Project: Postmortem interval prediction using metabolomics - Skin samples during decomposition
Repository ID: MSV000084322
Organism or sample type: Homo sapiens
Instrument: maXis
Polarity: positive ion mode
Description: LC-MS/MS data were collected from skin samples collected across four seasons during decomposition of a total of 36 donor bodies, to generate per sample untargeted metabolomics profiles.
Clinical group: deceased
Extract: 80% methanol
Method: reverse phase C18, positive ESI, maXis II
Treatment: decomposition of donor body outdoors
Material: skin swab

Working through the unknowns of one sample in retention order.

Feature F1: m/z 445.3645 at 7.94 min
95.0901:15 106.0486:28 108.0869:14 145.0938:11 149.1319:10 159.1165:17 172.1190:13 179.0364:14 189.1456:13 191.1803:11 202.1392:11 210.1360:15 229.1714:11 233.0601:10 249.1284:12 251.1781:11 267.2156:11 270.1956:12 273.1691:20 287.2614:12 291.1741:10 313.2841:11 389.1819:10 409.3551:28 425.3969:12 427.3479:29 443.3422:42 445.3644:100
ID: Ion formula probably C29H49O3+. This scan alone may not settle the call.

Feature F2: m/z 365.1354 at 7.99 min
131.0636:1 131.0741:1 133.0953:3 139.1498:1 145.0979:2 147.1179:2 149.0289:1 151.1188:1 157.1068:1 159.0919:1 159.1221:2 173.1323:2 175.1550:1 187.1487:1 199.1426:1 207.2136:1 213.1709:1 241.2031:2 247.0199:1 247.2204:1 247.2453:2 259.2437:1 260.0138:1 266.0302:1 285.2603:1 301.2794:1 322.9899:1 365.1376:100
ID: Ion formula probably C20H22NaO5+. Another ion of the same compound would help confirm this.

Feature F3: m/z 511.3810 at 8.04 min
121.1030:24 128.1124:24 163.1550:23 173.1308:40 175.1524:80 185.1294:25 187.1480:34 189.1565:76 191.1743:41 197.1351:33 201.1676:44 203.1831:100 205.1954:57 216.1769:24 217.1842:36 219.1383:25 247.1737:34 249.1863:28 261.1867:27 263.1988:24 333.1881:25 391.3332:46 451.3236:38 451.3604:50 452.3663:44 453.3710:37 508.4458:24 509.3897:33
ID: Composition C33H51O4+; not identified further. This scan alone may not settle the call. Some main peaks are unassigned, so the spectrum may be mixed.

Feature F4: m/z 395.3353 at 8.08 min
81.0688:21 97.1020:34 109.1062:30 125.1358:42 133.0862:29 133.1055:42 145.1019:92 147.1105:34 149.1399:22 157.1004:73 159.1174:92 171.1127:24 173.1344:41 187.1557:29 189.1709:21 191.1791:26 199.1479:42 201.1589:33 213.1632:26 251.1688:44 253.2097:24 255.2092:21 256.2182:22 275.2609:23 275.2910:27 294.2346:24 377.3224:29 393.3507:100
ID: Fragments with one fitting formula: 159.1174 C12H15+, 149.1399 C5H17N4O+, 97.1020 C7H13+. No confident formula. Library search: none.

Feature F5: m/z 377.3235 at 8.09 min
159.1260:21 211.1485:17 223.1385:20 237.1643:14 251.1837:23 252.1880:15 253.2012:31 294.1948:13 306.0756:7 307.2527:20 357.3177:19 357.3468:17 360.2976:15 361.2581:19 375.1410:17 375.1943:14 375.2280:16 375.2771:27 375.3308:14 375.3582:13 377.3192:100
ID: Mass differences fit NH3 to 360.2976, HF to 357.3177. No confident formula. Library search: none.

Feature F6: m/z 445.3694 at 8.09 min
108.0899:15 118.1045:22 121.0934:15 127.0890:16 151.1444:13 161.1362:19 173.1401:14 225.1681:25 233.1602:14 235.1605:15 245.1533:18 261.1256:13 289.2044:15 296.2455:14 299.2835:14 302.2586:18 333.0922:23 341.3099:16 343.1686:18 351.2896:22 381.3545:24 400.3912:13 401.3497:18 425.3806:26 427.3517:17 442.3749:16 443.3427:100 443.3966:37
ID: Ion formula probably C29H49O3+. This scan alone may not settle the call. Some main peaks are unassigned, so the spectrum may be mixed.

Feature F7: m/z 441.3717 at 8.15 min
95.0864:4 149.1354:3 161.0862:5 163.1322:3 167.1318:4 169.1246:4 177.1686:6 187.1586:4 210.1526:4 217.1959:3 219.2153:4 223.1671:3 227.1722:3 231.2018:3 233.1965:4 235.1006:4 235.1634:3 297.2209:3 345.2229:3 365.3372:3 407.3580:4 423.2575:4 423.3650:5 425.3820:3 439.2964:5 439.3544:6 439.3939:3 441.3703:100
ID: Ion formula probably C30H49O2+.

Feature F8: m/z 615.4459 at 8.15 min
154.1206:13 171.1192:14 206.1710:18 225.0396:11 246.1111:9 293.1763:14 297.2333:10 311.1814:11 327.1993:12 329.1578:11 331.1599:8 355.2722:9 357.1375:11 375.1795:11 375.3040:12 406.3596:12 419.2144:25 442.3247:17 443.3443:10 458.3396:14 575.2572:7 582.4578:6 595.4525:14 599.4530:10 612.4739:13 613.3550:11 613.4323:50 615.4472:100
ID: Ion formula probably C32H64NaO9+. Another ion of the same compound would help confirm this.

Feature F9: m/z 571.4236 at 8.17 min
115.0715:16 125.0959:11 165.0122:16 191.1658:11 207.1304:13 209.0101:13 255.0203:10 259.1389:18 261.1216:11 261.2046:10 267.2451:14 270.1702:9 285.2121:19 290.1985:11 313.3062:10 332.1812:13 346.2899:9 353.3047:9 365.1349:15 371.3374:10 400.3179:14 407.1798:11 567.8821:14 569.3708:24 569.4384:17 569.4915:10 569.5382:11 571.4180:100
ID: No confident formula. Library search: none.

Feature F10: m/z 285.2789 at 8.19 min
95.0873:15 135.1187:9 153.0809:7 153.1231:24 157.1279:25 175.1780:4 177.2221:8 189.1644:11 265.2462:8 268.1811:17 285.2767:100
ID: Ion formula probably C18H37O2+. This scan alone may not settle the call.

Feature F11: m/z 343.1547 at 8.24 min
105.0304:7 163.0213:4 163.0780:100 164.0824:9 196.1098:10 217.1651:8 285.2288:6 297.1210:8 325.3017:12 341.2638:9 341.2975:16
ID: Composition C20H23O5+; not identified further. This scan alone may not settle the call. Some main peaks are unassigned, so the spectrum may be mixed.

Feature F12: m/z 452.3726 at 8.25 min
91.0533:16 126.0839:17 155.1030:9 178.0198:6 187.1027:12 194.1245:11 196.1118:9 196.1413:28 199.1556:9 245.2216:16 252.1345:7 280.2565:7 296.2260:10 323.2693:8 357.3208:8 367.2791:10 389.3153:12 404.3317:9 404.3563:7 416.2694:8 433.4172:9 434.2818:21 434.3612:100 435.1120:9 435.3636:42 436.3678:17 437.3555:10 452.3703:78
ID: Ion formula probably C27H50NO4+.

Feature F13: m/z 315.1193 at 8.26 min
105.0351:34(C7H5O+) 149.0611:100(C9H9O2+) 219.1863:5 255.2313:12 277.2282:15 308.9101:6 313.3340:14
ID: Ion formula probably C16H20NaO5+. Estimated probability 0.63.
Structure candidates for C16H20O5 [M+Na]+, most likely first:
  2-[2-(2-prop-2-ynoxyethoxy)ethoxy]ethyl benzoate, C#CCOCCOCCOCCOC(=O)c1ccccc1 (0.24)
  not listed (0.76)

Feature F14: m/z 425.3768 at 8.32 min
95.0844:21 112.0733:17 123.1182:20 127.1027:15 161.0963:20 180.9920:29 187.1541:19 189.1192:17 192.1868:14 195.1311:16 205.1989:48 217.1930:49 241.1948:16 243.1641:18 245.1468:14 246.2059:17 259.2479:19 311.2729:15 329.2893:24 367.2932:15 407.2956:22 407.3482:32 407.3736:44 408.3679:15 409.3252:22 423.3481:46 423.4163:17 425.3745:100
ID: Ion formula probably C30H49O+. Some main peaks are unassigned, so the spectrum may be mixed.

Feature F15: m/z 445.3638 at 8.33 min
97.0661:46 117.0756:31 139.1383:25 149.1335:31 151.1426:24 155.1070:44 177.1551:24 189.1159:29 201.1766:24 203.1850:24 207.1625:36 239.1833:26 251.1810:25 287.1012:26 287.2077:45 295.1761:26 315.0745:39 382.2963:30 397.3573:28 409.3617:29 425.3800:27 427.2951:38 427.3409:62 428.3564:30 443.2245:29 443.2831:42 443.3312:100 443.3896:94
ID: Ion formula probably C29H49O3+. This scan alone may not settle the call. Some main peaks are unassigned, so the spectrum may be mixed.

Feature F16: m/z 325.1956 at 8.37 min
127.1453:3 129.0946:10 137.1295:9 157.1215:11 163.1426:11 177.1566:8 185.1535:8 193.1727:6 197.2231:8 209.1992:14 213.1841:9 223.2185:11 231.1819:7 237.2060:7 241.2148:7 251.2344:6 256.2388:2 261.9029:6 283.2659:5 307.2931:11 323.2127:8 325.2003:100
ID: Mass differences fit C6H10O5 to 163.1426. Fragments with one fitting formula: 163.1426 C7H19N2O2+. No confident formula. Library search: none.

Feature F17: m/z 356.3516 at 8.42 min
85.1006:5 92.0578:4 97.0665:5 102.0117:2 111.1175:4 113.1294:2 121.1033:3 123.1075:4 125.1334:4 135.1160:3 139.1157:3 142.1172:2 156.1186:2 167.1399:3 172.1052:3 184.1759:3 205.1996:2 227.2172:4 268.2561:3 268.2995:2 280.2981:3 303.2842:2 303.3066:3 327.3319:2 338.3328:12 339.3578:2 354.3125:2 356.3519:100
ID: Ion formula probably C22H46NO2+.

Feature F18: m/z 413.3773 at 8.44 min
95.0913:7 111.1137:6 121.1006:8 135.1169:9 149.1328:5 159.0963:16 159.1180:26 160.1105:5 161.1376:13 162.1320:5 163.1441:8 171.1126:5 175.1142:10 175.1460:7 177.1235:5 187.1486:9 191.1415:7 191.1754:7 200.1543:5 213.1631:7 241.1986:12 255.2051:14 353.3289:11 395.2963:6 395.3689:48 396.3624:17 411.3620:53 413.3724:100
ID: Mass differences fit H2O to 395.3689. Formula candidates: C29H49O+ (46% of fragment height). If C29H49O+: fragment formulas: 395.3689 C29H47+, 213.1631 C16H21+, 191.1415 C13H19O+, 187.1486 C14H19+, 159.1180 C12H15+, 149.1328 C11H17+, 135.1169 C10H15+, 121.1006 C9H13+. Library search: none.

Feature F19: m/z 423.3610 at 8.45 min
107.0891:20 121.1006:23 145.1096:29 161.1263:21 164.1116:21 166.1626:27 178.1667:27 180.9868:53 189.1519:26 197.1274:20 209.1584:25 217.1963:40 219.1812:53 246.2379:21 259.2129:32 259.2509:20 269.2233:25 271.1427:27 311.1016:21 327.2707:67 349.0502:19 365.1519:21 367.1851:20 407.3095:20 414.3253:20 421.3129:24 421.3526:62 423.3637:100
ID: Ion formula probably C30H47O+. This scan alone may not settle the call. Some main peaks are unassigned, so the spectrum may be mixed.
